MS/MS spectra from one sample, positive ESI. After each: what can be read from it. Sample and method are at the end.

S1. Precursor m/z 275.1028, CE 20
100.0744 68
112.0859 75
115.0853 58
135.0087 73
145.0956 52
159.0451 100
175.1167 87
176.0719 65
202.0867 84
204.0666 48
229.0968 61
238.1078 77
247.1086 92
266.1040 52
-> Mass differences fit CO to 247.1086, CH2O2 to 229.0968. By mass alone: 145.0956 C6H13N2O2+, 115.0853 C5H11N2O+. No formula scored well. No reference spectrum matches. The spectrum may be mixed. Retention 950 s.

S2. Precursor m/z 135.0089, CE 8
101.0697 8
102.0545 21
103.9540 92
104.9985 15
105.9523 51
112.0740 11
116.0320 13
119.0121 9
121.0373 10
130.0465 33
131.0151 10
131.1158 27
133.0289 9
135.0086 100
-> Mass differences fit CH2O to 104.9985. No formula scored well. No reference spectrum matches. Retention 959 s.

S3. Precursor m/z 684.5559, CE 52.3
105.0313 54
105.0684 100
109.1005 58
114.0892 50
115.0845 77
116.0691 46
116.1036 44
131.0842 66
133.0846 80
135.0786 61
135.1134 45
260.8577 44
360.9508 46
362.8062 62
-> Best ion formula, uncertain: C36H78NO10+. The call may need more than this one scan. Retention 1001 s.

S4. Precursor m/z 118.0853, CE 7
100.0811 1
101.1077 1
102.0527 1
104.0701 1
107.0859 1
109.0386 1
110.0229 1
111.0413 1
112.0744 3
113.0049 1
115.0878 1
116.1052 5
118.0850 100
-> The ion is C5H12NO2+. Retention 980 s.

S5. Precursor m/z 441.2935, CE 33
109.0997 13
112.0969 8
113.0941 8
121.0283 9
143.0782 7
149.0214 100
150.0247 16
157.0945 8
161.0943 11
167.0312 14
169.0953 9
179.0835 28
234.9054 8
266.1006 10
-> Best ion formula, uncertain: C26H42NaO4+. This ion alone may not settle the call. Retention 1001 s.
Fragment ions: 109.0997 = C8H13+ | 121.0283 = C7H5O2+ | 149.0214 = C8H5O3+ | 161.0943 = C11H13O+ | 179.0835 = C14H11+

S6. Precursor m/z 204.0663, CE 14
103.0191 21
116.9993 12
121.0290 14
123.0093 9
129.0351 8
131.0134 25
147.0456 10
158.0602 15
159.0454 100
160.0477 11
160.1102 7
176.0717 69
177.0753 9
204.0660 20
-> Mass differences fit CO to 176.0717, CH3NO to 159.0454, CH2O2 to 158.0602. Candidate ion formulas, none certain: C8H14NO3S+ (score 0.31, explains 45%). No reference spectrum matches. Retention 990 s.

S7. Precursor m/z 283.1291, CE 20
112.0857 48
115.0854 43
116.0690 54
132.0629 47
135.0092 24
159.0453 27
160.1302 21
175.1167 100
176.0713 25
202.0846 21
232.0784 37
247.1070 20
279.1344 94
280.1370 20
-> Best ion formula, uncertain: C10H23N2O5S+. A better scan would help confirm this. Retention 962 s.

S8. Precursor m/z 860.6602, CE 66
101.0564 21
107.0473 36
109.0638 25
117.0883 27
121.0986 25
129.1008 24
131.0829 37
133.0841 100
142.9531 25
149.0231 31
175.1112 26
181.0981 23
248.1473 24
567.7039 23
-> No formula scored well. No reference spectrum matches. Retention 999 s.

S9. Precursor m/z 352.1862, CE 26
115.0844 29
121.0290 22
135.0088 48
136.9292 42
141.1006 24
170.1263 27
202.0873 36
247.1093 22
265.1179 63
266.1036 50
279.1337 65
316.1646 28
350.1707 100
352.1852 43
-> Mass differences fit 2 H2O to 316.1646. No formula scored well. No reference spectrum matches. Retention 976 s.

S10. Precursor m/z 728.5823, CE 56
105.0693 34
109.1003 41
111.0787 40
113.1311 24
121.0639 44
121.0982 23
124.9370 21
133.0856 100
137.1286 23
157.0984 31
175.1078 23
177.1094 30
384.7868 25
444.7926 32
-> Best ion formula, uncertain: C38H82NO11+. Some main peaks are unassigned, so the spectrum may be mixed. Retention 999 s.

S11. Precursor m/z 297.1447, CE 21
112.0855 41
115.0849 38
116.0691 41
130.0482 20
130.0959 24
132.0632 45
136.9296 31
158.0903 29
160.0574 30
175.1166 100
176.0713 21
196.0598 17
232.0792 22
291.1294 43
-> By mass alone: 130.0959 C5H12N3O+, 130.0482 C5H8NO3+, 116.0691 C5H10NO2+, 115.0849 C5H11N2O+, 112.0855 C5H10N3+. No formula scored well. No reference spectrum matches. Retention 954 s.

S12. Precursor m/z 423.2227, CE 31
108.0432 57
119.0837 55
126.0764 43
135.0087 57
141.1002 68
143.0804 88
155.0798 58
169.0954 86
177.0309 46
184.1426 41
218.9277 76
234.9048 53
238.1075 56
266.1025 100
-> By mass alone: 143.0804 C6H11N2O2+, 119.0837 C9H11+. No formula scored well. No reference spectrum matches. Retention 974 s.

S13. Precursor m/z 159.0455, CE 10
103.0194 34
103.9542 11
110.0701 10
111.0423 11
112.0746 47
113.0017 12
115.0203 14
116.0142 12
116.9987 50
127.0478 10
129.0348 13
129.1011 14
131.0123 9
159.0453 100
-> Mass differences fit CH2O to 129.0348, C3H6 to 116.9987, CH4S to 111.0423. By mass alone: 110.0701 C5H8N3+. Commonly read as 110.0701 (histidine immonium), though other structures fit. No formula scored well. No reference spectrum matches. Retention 989 s.

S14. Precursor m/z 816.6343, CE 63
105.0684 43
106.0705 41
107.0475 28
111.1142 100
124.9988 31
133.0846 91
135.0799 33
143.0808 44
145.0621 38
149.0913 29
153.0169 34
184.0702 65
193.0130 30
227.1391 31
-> By mass alone: 135.0799 C9H11O+, 105.0684 C8H9+. No formula scored well. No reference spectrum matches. Retention 998 s.

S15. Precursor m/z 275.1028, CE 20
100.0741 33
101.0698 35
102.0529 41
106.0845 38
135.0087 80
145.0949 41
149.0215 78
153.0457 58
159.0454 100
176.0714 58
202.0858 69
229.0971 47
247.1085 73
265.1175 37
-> Mass differences fit CO to 247.1085, CH2O2 to 229.0971. By mass alone: 106.0845 C4H12NO2+, 101.0698 C4H9N2O+. No formula scored well. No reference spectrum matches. Retention 996 s.

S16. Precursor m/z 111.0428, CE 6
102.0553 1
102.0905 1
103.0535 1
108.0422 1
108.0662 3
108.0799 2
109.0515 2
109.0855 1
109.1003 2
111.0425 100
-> Best ion formula, uncertain: C6H7O2+. Possibly formed in the source. Retention 981 s.

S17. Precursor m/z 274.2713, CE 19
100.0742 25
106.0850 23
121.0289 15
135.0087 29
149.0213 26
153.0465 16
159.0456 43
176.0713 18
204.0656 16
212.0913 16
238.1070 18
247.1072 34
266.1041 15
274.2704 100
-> Best ion formula, uncertain: C16H36NO2+. A better scan would help confirm this. Some main peaks are unassigned, so the spectrum may be mixed. Retention 995 s.

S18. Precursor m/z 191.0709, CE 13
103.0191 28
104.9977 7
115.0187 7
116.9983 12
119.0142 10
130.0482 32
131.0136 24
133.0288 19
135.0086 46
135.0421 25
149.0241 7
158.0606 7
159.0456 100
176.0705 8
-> Probably not a sample metabolite as such: iron adduct ion, FeC7H19O2+. Retention 942 s.

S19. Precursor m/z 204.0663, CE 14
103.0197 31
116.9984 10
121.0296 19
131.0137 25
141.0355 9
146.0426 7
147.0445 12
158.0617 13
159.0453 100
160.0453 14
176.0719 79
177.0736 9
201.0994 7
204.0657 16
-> Mass differences fit CO to 176.0719, CH3NO to 159.0453, CH2O2 to 158.0617. Candidate ion formulas, none certain: C8H14NO3S+ (score 0.50, explains 47%). If C8H14NO3S+: fragment formulas: 176.0719 C7H14NO2S+, 159.0453 C7H11O2S+, 158.0617 C7H12NOS+, 141.0355 C7H9OS+, 103.0197 C4H7OS+. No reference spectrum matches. Retention 947 s.

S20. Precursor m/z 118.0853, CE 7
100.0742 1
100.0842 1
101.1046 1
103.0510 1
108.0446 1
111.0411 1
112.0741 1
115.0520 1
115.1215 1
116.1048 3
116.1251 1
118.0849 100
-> Best ion formula, uncertain: C5H12NO2+. Retention 944 s.

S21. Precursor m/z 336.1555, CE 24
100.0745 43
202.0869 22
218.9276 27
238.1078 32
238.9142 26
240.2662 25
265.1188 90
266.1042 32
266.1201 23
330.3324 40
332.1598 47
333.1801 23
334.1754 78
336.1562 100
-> No formula scored well. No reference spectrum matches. Retention 994 s.

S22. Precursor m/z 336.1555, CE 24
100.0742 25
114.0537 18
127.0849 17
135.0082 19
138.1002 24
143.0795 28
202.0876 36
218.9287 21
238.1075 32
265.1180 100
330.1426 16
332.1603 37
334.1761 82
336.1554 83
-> By mass alone: 143.0795 C6H11N2O2+, 114.0537 C5H8NO2+. No formula scored well. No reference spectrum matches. Retention 958 s.

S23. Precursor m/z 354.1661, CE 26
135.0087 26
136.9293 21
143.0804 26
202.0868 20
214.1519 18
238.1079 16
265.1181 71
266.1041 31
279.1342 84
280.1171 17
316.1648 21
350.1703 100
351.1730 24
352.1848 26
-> Mass differences fit C2H5NO2 to 279.1342. By mass alone: 143.0804 C6H11N2O2+. No formula scored well. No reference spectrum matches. Retention 995 s.

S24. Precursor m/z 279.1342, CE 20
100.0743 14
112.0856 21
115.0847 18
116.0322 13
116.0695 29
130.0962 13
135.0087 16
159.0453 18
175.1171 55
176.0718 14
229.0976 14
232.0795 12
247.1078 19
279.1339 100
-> Mass differences fit CH4O to 247.1078. By mass alone: 116.0695 C5H10NO2+, 115.0847 C5H11N2O+, 112.0856 C5H10N3+. No formula scored well. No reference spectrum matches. Retention 963 s.

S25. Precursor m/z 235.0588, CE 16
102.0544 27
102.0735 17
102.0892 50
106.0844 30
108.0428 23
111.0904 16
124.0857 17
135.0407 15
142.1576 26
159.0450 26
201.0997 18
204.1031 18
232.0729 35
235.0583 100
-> By mass alone: 124.0857 C6H10N3+, 102.0544 C4H8NO2+. No formula scored well. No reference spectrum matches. Retention 998 s.

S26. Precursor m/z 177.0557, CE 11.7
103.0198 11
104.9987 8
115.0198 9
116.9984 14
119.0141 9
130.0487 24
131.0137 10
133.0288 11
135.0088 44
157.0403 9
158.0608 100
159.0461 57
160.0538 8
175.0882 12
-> Probably not a sample metabolite as such: aluminium adduct ion, AlC5H12NO4+. A better scan would help confirm this. Retention 987 s.

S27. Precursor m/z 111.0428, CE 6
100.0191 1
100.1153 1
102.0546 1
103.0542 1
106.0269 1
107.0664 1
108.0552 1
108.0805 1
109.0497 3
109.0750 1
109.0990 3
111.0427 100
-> Best ion formula, uncertain: C6H7O2+. Possibly formed in the source. Retention 945 s.

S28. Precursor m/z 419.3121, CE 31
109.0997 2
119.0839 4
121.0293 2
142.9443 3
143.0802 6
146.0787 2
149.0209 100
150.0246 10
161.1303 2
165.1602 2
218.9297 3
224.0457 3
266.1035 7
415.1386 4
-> Best ion formula, uncertain: C26H43O4+. A better scan would help confirm this. Some main peaks are unassigned, so the spectrum may be mixed. Retention 999 s.

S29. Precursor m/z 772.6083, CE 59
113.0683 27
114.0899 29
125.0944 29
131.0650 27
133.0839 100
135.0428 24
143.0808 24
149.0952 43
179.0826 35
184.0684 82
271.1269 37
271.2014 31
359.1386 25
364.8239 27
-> By mass alone: 149.0952 C10H13O+. No formula scored well. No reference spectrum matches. Retention 998 s.

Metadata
Organism or sample type: Homo sapiens
MS platform: Agilent 6550 QTOF
This injection: material: follicular fluid; method: HILIC positive mode; sample source: Follicular fluid; fertility status: Control
Dataset: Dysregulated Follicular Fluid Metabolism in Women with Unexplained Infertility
